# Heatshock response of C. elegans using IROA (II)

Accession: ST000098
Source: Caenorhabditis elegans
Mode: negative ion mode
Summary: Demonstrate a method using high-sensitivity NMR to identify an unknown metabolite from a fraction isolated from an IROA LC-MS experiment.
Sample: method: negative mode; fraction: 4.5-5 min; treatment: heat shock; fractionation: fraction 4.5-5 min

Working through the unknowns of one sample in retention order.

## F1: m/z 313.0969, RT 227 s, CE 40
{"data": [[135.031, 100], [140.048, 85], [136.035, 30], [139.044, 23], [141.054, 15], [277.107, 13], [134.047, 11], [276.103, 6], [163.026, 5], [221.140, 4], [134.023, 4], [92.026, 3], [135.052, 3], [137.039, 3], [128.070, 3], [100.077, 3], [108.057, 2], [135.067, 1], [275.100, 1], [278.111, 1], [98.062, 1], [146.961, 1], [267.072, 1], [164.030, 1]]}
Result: Formula candidates: C12H17N4O4S-, score 0.12. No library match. The spectrum may be mixed.

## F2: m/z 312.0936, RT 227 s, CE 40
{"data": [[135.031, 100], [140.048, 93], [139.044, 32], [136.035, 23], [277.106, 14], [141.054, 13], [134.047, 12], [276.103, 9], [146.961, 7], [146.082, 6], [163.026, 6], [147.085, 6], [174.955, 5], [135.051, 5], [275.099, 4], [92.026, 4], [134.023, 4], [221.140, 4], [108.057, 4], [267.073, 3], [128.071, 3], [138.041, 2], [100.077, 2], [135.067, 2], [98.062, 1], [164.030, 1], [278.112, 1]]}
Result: Formula: undetermined. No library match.

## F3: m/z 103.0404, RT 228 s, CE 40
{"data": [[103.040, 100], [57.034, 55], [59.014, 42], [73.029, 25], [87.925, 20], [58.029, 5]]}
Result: Precursor loses CH2O to 73.029, CH2O2 to 57.034. Formula: undetermined. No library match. The spectrum may be mixed.

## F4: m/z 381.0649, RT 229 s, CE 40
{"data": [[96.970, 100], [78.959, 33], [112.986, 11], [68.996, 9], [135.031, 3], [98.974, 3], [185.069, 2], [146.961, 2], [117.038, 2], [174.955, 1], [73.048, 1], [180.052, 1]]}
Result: Reads as inorganic or metal-containing ion.

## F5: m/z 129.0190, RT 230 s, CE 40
{"data": [[85.030, 100, "C4H5O2-"], [84.985, 36], [129.019, 9, "C5H5O4- precursor"], [86.033, 6], [61.988, 5], [126.905, 4], [82.990, 4], [87.045, 1]]}
Result: [M-H]- of C5H6O4; best candidate, uncertain: Itaconic acid, C=C(CC(=O)O)C(=O)O. The spectrum may be mixed.
Candidates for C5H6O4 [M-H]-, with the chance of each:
- 0.54 Itaconic acid, C=C(CC(=O)O)C(=O)O
- 0.11 2-oxo-2-prop-1-enoxyacetic acid, CC=COC(=O)C(=O)O
- 0.35 other

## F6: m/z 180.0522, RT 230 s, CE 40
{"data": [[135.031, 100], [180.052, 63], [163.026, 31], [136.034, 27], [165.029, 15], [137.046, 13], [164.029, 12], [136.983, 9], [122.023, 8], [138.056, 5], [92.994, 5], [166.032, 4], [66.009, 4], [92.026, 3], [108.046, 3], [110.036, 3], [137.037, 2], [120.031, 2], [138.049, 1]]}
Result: Precursor loses NH3 to 163.026, HNCO to 137.046, CH3NO to 135.031. Formula: undetermined. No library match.

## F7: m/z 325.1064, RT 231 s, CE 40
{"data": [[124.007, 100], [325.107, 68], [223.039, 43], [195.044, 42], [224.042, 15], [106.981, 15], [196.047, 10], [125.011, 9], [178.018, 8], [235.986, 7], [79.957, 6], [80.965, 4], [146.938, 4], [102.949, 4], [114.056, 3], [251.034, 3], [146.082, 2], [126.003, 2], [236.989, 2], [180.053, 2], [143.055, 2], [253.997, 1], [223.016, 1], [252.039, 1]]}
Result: Formula: undetermined. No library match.

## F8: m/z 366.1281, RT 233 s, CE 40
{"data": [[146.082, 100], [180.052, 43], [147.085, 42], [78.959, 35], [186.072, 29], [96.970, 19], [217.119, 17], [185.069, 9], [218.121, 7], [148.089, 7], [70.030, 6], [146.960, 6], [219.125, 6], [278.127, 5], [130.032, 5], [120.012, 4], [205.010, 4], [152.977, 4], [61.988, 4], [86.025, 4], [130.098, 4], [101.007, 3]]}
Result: Formula: undetermined. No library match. The spectrum may be mixed.

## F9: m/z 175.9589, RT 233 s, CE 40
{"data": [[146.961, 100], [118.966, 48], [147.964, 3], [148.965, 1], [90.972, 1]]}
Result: Reads as inorganic or metal-containing ion.

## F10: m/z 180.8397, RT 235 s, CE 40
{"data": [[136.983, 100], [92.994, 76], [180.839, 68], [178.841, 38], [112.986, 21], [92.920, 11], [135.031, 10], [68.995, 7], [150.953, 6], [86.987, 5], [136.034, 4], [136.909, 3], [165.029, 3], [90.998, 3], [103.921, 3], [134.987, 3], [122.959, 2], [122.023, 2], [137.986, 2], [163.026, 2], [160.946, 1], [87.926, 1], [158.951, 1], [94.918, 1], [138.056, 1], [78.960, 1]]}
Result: Reads as inorganic or metal-containing ion. The spectrum may be mixed.

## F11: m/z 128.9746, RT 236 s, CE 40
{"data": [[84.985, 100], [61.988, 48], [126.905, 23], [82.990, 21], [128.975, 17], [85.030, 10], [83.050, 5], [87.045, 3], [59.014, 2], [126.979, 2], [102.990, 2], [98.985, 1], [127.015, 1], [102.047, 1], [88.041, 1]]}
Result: Precursor loses CO2 to 84.985. Formula: undetermined. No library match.

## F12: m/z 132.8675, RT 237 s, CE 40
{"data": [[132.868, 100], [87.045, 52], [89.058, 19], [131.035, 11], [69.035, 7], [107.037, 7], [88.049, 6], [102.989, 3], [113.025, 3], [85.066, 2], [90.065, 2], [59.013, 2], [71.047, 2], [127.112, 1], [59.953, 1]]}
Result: Formula: undetermined. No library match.

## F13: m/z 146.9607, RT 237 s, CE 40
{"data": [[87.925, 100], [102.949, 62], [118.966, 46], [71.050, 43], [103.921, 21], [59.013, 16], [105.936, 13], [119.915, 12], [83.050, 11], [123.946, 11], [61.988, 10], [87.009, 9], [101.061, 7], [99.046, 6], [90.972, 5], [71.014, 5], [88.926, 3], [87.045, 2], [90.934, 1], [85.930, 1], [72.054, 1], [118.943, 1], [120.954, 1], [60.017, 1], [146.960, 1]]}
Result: Reads as inorganic or metal-containing ion. The spectrum may be mixed.

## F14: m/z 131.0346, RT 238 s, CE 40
{"data": [[87.045, 100, "C4H7O2-"], [131.035, 20, "C5H7O4- precursor"], [69.034, 9, "C4H5O-"], [88.048, 9], [113.024, 9, "C5H5O3-"], [61.988, 5], [84.985, 4], [89.058, 2], [114.028, 2], [102.989, 1], [59.013, 1]]}
Result: [M-H]- of C5H8O4; best candidate, uncertain: Glutaric acid, O=C(O)CCCC(=O)O.
Candidates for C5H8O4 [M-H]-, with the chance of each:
- 0.64 Glutaric acid, O=C(O)CCCC(=O)O
- 0.04 Methylsuccinic acid, CC(CC(=O)O)C(=O)O
- 0.03 2-hydroxy-2-methyl-3-oxobutanoic acid, CC(=O)C(C)(O)C(=O)O
- 0.29 other

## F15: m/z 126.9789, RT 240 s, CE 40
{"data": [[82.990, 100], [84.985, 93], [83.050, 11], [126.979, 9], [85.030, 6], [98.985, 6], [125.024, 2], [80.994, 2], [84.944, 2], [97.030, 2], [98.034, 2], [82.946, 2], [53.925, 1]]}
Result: Precursor loses CO2 to 82.990. Formula: undetermined. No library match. The spectrum may be mixed.
